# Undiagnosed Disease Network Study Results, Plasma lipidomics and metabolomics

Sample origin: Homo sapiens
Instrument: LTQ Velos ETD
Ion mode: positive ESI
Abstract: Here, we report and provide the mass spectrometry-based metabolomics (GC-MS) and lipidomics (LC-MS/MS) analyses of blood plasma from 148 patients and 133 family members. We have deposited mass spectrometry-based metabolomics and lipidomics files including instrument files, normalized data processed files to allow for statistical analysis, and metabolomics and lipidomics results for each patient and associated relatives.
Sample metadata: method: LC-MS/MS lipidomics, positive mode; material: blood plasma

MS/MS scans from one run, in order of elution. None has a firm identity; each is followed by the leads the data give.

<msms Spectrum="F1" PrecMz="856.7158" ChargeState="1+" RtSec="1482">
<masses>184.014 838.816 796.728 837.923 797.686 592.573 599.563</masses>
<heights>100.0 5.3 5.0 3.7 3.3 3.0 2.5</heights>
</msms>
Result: Best ion formula, uncertain: C50H99NO7P+. This scan alone may not settle the call.

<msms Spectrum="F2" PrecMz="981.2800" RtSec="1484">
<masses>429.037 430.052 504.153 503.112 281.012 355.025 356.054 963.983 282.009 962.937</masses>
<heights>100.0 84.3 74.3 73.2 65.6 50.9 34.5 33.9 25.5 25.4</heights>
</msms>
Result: Likely siloxane background ion. This scan alone may not settle the call.

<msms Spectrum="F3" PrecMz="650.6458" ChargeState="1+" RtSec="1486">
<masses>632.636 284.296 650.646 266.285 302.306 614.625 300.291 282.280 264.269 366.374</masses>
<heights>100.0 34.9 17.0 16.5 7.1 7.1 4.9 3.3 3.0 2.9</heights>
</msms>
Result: Tentatively the lipid Cer 42:1;O2 (C42H83NO3, [M+H]+).
Peak formulas, by exact mass: m/z 650.646 C42H84NO3+ precursor; m/z 632.636 C42H82NO2+ loss of H2O; m/z 614.625 C42H80NO+ loss of 2 H2O; m/z 302.306 C18H40NO2+; m/z 300.291 C18H38NO2+; m/z 284.296 C18H38NO+; m/z 266.285 C18H36N+

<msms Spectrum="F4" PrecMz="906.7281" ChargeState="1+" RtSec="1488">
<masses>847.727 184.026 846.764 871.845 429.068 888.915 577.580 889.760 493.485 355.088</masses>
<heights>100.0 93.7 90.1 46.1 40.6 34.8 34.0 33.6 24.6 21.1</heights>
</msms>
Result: Best ion formula, uncertain: C54H101NO7P+. This scan alone may not settle the call.

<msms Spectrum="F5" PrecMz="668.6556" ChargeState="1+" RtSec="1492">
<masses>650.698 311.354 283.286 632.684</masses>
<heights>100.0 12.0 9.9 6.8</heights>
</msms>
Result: Likely inorganic or metal-containing ion.

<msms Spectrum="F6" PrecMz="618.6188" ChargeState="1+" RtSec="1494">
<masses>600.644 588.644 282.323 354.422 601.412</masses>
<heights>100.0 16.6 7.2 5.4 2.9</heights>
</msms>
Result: Best ion formula, uncertain: C41H80NO2+. This scan alone may not settle the call. Some main peaks are unassigned, so the spectrum may be mixed.

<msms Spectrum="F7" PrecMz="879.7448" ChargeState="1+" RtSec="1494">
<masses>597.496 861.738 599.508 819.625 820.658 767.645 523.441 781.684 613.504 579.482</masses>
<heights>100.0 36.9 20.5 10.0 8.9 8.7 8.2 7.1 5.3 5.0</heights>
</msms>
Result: Best ion formula, uncertain: C57H99O6+.

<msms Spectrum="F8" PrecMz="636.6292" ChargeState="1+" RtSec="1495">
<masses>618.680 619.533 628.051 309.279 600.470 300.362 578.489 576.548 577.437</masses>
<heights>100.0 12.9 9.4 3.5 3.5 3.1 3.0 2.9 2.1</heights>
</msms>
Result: The ion is C41H82NO3+. This scan alone may not settle the call.
